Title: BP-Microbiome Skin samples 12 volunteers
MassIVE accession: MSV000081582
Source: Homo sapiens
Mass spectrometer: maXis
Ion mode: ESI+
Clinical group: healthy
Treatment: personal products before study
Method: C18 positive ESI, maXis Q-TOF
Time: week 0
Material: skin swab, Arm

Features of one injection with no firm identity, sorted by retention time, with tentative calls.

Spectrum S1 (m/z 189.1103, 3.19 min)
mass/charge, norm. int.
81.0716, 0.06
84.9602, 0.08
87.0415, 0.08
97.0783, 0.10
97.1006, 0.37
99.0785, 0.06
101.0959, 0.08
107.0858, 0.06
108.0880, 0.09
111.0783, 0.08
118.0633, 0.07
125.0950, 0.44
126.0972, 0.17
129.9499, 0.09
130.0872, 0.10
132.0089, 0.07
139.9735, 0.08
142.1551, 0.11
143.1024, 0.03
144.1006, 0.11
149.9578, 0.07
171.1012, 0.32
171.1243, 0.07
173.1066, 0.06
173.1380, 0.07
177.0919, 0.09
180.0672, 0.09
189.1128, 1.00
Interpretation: The ion is C9H17O4+. This scan alone may not settle the call.

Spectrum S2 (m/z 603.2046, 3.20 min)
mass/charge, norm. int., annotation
165.9118, 0.26, 
179.0709, 0.33, C10H11O3+
205.0822, 0.29, C10H14NaO3+
227.0534, 1.00, 
228.0645, 0.33, 
229.8302, 0.29, 
245.0692, 0.63, 
250.0822, 0.24, 
255.0454, 0.26, 
263.0814, 0.65, 
263.1311, 0.25, 
264.0891, 0.27, 
265.1009, 0.24, 
265.8274, 0.32, 
289.1384, 0.28, C15H22NaO4+
297.1093, 0.24, 
310.1434, 0.30, 
335.9098, 0.33, 
361.1686, 0.28, C13H29O11+
386.2562, 0.25, 
400.6881, 0.29, 
413.2710, 0.37, 
415.1620, 0.97, C19H27O10+
415.3401, 0.24, 
416.1651, 0.36, 
416.2036, 0.27, 
418.1688, 0.26, 
419.1979, 0.24, 
421.2803, 0.27, 
432.1996, 0.25, 
433.1746, 0.60, 
456.1907, 0.36, 
475.7768, 0.33, 
507.2138, 0.24, 
510.2898, 0.29, 
558.1554, 0.25, 
Interpretation: Tentative composition C28H36NaO13+. Confidence 0.60.

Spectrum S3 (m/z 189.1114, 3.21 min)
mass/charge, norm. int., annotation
83.0870, 0.03, 
91.0557, 0.03, 
97.1004, 0.23, C7H13+ loss of C2H4O4
98.1034, 0.02, 
99.9232, 0.03, 
101.0935, 0.04, 
106.0855, 0.04, 
106.9357, 0.04, 
107.0858, 0.12, C8H11+ loss of CH6O4
108.0445, 0.03, 
108.0838, 0.03, 
111.0783, 0.04, 
115.0777, 0.03, 
118.9462, 0.03, 
121.0323, 0.04, 
121.9701, 0.03, 
125.0955, 0.43, C8H13O+ loss of CH2O2 + H2O
126.0973, 0.06, 
130.0849, 0.05, 
135.0797, 0.03, C9H11O+ loss of 3 H2O
135.0964, 0.02, 
143.1054, 0.06, C8H15O2+ loss of CH2O2
153.0915, 0.07, C9H13O2+ loss of 2 H2O
153.1317, 0.04, 
158.1513, 0.04, 
161.0570, 0.04, 
162.0095, 0.02, 
164.1547, 0.02, 
164.2056, 0.04, 
171.1002, 0.43, C9H15O3+ loss of H2O
172.1041, 0.14, 
172.9784, 0.03, 
173.1955, 0.02, 
178.0826, 0.03, 
185.9620, 0.03, 
189.1120, 1.00, C9H17O4+ precursor
Interpretation: Tentatively Azelaic acid, O=C(O)CCCCCCCC(=O)O (C9H16O4, [M+H]+). Likely class: Fatty Acyls. Confidence 0.65.
Possible structures for C9H16O4 [M+H]+ (probability): Azelaic acid, O=C(O)CCCCCCCC(=O)O (65%); none of these (35%)
